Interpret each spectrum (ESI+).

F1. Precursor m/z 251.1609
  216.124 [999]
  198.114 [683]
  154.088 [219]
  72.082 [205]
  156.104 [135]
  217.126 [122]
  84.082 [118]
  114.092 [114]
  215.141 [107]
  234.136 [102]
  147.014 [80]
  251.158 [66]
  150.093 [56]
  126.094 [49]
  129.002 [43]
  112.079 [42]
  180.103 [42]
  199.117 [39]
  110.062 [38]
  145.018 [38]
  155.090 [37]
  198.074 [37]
Mass differences fit H2O + NH3 to 216.124. Tentative formulas, best first: C10H23N2O5+ 0.69. If C10H23N2O5+: fragment formulas: 216.124 C10H18NO4+, 198.114 C10H16NO3+, 180.103 C10H14NO2+, 114.092 C6H12NO+, 72.082 C4H10N+. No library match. Eluted at 0.2 min.

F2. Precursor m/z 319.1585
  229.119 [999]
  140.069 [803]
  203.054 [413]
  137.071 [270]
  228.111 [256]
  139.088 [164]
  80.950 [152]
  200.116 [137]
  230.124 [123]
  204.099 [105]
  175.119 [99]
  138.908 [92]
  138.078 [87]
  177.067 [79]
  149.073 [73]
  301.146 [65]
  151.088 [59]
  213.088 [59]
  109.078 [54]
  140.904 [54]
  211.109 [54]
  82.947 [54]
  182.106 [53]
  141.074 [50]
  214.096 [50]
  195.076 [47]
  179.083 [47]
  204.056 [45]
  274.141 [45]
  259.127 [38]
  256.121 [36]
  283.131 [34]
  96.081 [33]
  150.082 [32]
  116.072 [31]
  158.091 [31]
Fragments with one fitting formula: 137.071 C7H9N2O+. Formula: undetermined. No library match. Eluted at 0.2 min.

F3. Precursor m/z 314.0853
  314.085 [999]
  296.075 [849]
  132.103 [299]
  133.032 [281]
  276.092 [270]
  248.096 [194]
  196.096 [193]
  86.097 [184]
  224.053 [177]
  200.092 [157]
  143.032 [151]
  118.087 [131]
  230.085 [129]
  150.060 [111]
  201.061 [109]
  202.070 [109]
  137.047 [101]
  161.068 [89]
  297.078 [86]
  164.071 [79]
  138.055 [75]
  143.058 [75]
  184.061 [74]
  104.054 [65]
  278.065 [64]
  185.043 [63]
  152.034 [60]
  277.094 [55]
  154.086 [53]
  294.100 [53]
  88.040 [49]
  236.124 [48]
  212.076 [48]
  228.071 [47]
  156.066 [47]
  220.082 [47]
Ion formula probably C11H17NNaO8+. Eluted at 0.3 min.
Structure candidates for C11H17NO8 [M+Na]+, most likely first: 0.08 N-Fructosyl pyroglutamate, O=C(O)C1CCC(=O)N1CC1(O)OC(CO)C(O)C1O; 0.06 O=C(O)C1CCC(=O)N1CC1(O)OCC(O)C(O)C1O; 0.03 O=CC(OC(=O)C1CCC(=O)N1)C(O)C(O)C(O)CO (in silico); 0.83 something else
Peak assignments: 314.085 = C11H17NNaO8+ (precursor); 296.075 = C11H15NNaO7+ loss of H2O; 220.082 = C8H14NO6+ loss of C3H3NaO2; 202.070 = C6H13NNaO5+; 201.061 = C5H13O8+; 200.092 = C9H14NO4+; 196.096 = C8H15NNaO3+; 185.043 = C6H10NaO5+; 184.061 = C8H10NO4+; 164.071 = C9H10NO2+; 156.066 = C7H10NO3+; 154.086 = C8H12NO2+; 143.032 = C4H8NaO4+; 138.055 = C7H8NO2+; 137.047 = C7H7NO2+•; 132.103 = C6H14NO2+; 118.087 = C5H12NO2+; 88.040 = C3H6NO2+; 86.097 = C5H12N+

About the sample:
Source given for the study: food fermentation metagenome
Mass spectrometer: maXis
Preparation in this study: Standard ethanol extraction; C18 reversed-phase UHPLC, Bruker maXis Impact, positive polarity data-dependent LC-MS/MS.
This injection: material: Soybean_derived_products; food description: 5 Fermented soybean chili paste back; dose: 10 uL injection; method: maXis Impact, C18 RP-UHPLC, positive mode LC-MS/MS; extract: ethanol
Project: GFOP - Food - Plate4 fermented
Repository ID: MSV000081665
